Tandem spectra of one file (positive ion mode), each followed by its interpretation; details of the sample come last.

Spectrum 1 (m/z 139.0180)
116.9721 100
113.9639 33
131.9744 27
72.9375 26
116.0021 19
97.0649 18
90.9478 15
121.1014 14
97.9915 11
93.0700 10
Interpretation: Likely inorganic or metal-containing ion. Elutes at 582 s.

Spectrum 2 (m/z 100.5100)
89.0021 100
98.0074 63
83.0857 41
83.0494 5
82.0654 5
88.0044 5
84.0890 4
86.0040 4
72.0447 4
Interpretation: Not annotated. Elutes at 610 s.

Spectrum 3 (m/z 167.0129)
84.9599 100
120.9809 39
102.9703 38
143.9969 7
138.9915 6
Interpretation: Likely inorganic or metal-containing ion. Elutes at 611 s.

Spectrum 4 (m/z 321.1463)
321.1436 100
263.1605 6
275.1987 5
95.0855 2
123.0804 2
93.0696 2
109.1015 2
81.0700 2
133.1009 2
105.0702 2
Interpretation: Small ions: 133.1009 C10H13+, 109.1015 C8H13+, 105.0702 C8H9+, 95.0855 C7H11+, 93.0696 C7H9+, 81.0700 C6H9+. Elutes at 618 s.

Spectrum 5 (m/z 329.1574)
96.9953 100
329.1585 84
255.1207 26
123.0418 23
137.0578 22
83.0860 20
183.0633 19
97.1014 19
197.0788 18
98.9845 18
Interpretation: Best ion formula, uncertain: C14H26NaO7+. Another ion of the same compound would help confirm this. Elutes at 672 s.
Peaks:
- 329.1585 C14H26NaO7+ precursor
- 255.1207 C11H20NaO5+
- 197.0788 C8H14NaO4+
- 183.0633 C7H12NaO4+
- 137.0578 C6H10NaO2+
- 123.0418 C5H8NaO2+
- 97.1014 C7H13+
- 83.0860 C6H11+

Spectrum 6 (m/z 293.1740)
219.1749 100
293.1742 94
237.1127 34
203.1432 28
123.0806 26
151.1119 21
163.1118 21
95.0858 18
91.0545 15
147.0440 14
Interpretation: Best ion formula, uncertain: C17H25O4+. A better scan would help confirm this. Elutes at 707 s.
Peaks:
- 293.1742 C17H25O4+ precursor
- 237.1127 C13H17O4+
- 219.1749 C15H23O+
- 203.1432 C14H19O+
- 163.1118 C11H15O+
- 151.1119 C10H15O+
- 147.0440 C9H7O2+
- 123.0806 C8H11O+
- 95.0858 C7H11+
- 91.0545 C7H7+

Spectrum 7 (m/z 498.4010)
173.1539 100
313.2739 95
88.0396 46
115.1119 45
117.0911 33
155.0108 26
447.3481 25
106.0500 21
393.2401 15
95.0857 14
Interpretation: Best ion formula, uncertain: C25H56NO8+. Class: Organooxygen compounds. A better scan would help confirm this. Elutes at 735 s.
Peaks:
- 173.1539 C10H21O2+
- 117.0911 C6H13O2+
- 115.1119 C7H15O+
- 95.0857 C7H11+

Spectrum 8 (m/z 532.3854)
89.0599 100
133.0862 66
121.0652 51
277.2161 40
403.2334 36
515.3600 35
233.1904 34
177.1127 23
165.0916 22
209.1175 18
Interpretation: [M+NH4]+ of C28H50O8, probably CC(C)(C)CC(C)(C)c1ccc(OCCOCCOCCOCCOCCOCCOCCO)cc1. Class: Benzene and substituted derivatives. Elutes at 740 s.
Peaks:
- 515.3600 C28H51O8+
- 403.2334 C20H35O8+ (*c1ccc(OCCOCCOCCOCCOCCOCCOCCO)cc1)
- 277.2161 C18H29O2+ (*CCOCCOc1ccc(C(C)(C)CC(C)(C)C)cc1)
- 233.1904 C16H25O+ (*CCOc1ccc(C(C)(C)CC(C)(C)C)cc1)
- 209.1175 C12H17O3+
- 165.0916 C10H13O2+
- 121.0652 C8H9O+
Ranked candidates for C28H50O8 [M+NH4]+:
- CC(C)(C)CC(C)(C)c1ccc(OCCOCCOCCOCCOCCOCCOCCO)cc1 0.73
- none of these 0.27

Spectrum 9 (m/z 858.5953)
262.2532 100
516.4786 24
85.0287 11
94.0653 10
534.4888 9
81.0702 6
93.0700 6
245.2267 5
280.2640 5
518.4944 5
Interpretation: A weak lead: Hex2Cer 34:3;O2, C46H83NO13, [M+H]+. Elutes at 804 s.
Peaks:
- 534.4888 C34H64NO3+
- 518.4944 C34H64NO2+
- 516.4786 C34H62NO2+
- 280.2640 C18H34NO+
- 262.2532 C18H32N+
- 245.2267 C18H29+
- 94.0653 C6H8N+
- 93.0700 C7H9+
- 85.0287 C4H5O2+
- 81.0702 C6H9+

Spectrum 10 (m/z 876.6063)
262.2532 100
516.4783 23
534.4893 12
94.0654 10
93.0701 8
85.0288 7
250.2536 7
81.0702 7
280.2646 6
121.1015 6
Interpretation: A weak lead: Hex2Cer 34:2;O3, C46H85NO14, [M+H]+. Elutes at 804 s.
Peaks:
- 534.4893 C34H64NO3+
- 516.4783 C34H62NO2+
- 280.2646 C18H34NO+
- 262.2532 C18H32N+
- 250.2536 C17H32N+
- 121.1015 C9H13+
- 94.0654 C6H8N+
- 93.0701 C7H9+
- 85.0288 C4H5O2+
- 81.0702 C6H9+

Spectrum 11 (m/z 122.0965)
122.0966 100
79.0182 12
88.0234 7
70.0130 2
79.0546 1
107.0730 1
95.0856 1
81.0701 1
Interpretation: Best ion formula, uncertain: C8H12N+. The call may need more than this one scan. Elutes at 822 s.

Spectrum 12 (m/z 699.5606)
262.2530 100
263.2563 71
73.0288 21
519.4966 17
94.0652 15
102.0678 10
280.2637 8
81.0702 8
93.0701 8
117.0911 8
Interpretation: Probably HexCer 34:2;O2, C40H75NO8, as [M+H]+. What was isolated is the M+1 isotope of that ion. Elutes at 824 s.

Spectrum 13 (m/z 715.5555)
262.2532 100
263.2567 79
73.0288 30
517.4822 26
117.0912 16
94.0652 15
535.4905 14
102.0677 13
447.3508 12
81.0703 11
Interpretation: A weak lead: HexCer 34:2;O3, C40H75NO9, [M+H]+. What was isolated is the M+1 isotope of that ion. Elutes at 832 s.

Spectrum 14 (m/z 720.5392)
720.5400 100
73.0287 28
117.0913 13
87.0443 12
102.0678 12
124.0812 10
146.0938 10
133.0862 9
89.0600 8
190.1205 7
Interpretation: Probably HexCer 34:2;O2, C40H75NO8, as [M+Na]+. Another ion of the same compound would help confirm this. Elutes at 842 s.
Peaks:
- 720.5400 C40H75NNaO8+ precursor
- 190.1205 C10H17NNaO+
- 146.0938 C8H13NNa+
- 117.0913 C6H13O2+
- 87.0443 C4H7O2+
- 73.0287 C3H5O2+

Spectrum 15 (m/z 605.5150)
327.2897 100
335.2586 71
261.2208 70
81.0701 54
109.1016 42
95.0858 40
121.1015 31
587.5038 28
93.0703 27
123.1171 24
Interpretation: Likely formula C38H68O5 ([M+H]+, ion C38H69O5+). Class: Glycerolipids. Elutes at 853 s.
Peaks:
- 587.5038 C38H67O4+
- 335.2586 C21H35O3+
- 327.2897 C20H39O3+
- 261.2208 C18H29O+
- 123.1171 C9H15+
- 121.1015 C9H13+
- 109.1016 C8H13+
- 95.0858 C7H11+
- 93.0703 C7H9+
- 81.0701 C6H9+

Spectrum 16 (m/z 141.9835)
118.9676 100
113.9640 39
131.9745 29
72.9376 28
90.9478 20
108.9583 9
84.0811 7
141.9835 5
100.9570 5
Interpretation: Likely inorganic or metal-containing ion. Elutes at 855 s.

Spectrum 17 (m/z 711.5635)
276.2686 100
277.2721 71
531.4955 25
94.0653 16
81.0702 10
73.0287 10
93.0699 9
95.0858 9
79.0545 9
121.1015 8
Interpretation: Best ion formula, uncertain: C41H76NO8+. What was isolated is the M+1 isotope of that ion. Elutes at 860 s.

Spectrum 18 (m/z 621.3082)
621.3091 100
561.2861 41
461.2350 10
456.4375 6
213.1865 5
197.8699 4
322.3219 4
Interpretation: Likely formula C37H40N4O5 ([M+H]+, ion C37H41N4O5+). A better scan would help confirm this. Elutes at 911 s.
Peaks:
- 621.3091 C37H41N4O5+ precursor
- 561.2861 C35H37N4O3+
Ranked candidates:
- C=Cc1c(C)c2cc3nc(c4c5[nH]c(cc6nc(cc1[nH]2)C(C)=C6CC)c(C)c5C(=C)C4(O)C(=O)OC)C(CCC(=O)OCC)C3 as [M+H]+ 0.27
- C=Cc1c(C)c2cc3nc(c(CC(=O)OC)c4nc(cc5[nH]c(cc1[nH]2)c(C)c5CC)C(C)=C4C(=O)OC)C(CCC(=O)OC)C3C as [M+H-H2O]+ 0.06
- none of these 0.67

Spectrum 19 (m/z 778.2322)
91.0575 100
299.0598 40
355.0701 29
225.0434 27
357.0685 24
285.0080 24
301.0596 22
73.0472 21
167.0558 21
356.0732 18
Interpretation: Likely siloxane background ion. Elutes at 914 s.

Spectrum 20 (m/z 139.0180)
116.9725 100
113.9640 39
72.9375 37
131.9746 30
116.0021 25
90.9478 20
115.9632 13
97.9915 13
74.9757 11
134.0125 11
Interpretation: Likely inorganic or metal-containing ion. Elutes at 945 s.

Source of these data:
Instrument: Q Exactive
This injection: run type: blank; method: Scherzo column, positive ESI, Q Exactive
Study: Tomato Endophyte Positive Mode
Repository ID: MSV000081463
